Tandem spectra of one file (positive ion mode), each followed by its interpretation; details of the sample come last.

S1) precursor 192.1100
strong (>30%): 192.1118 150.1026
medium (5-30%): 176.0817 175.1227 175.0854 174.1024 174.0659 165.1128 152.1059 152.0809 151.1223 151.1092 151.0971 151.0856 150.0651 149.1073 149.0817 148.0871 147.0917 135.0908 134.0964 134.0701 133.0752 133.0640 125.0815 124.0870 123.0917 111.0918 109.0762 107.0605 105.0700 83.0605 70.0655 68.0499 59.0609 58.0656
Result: Fragments with one fitting formula: 123.0917 C7H11N2+, 111.0918 C6H11N2+, 109.0762 C6H9N2+, 83.0605 C4H7N2+, 70.0655 C4H8N+, 68.0499 C4H6N+, 59.0609 C2H7N2+, 58.0656 C3H8N+. Possible markers: 70.0655 (proline immonium). RT 7.7 min.

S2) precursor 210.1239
strong (>30%): 150.0664 [C7H8N3O+ (C3H8O lost)]
medium (5-30%): 210.1249 [C10H16N3O2+ (precursor)] 168.1126 [C8H14N3O+ (C2H2O lost)] 168.0766 [C7H10N3O2+ (C3H6 lost)] 151.1229 [C9H15N2+ (CHNO2 lost)] 151.0867 [C8H11N2O+ (C2H5NO lost)] 151.0699 150.1023 [C8H12N3+ (C2H4O2 lost)] 124.0869 [C6H10N3+ (C4H6O2 lost)] 110.0966 [C7H12N+ (C3H4N2O2 lost)] 109.0762 [C6H9N2+ (C4H7NO2 lost)] 82.9451 80.9481 59.0609 [C2H7N2+ (C8H9NO2 lost)]
weak (<5%): 152.0820 149.1075 123.0918 111.0555
Result: Ion formula probably C10H16N3O2+. RT 7.7 min.

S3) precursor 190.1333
strong (>30%): 190.1342 [C11H16N3+ (precursor)] 148.0870 [C8H10N3+ (C3H6 lost)]
medium (5-30%): 173.1068 [C11H13N2+ (NH3 lost)] 173.0820 172.0870 151.1105 150.1028 [C8H12N3+ (C3H4 lost)] 149.1073 [C9H13N2+ (C2H3N lost)] 149.0824 149.0708 118.0863 109.0760 [C6H9N2+ (C5H7N lost)] 107.0605 [C6H7N2+ (C5H9N lost)] 104.0083 87.9771 73.0287
weak (<5%): 175.1106 174.1019 [C10H12N3+ (CH4 lost)] 174.0658 163.0980 162.1023 [C9H12N3+ (C2H4 lost)] 161.1077 [C10H13N2+ (CH3N lost)] 150.0909 150.0657 147.0917 [C9H11N2+ (C2H5N lost)] 133.0759 [C8H9N2+ (C3H7N lost)] 132.0807 [C9H10N+ (C2H6N2 lost)] 125.0710 124.0872 [C6H10N3+ (C5H6 lost)] 120.9650 118.9495 108.0807 [C7H10N+ (C4H6N2 lost)] 108.0557 [C5H6N3+ (C6H10 lost)] 83.0606 [C4H7N2+ (C7H9N lost)] 68.0498 [C4H6N+ (C7H10N2 lost)] 59.0609 [C2H7N2+ (C9H9N lost)]
Result: Ion formula probably C11H16N3+. RT 7.7 min.

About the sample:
Organism: Mus musculus
Mass spectrometer: Q Exactive
Preparation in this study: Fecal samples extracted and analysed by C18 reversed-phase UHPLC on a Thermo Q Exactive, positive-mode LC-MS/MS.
Time: day 4 of sleep disruption
Treatment: control (no sleep disruption)
Medium: regular chow diet
Strain: C57BL/6N
Method: C18 RP UHPLC, Q Exactive, positive mode
Latitude and longitude as deposited: 42.06 N, 87.67 W
Material: feces
Data set: ONR MouseStudy
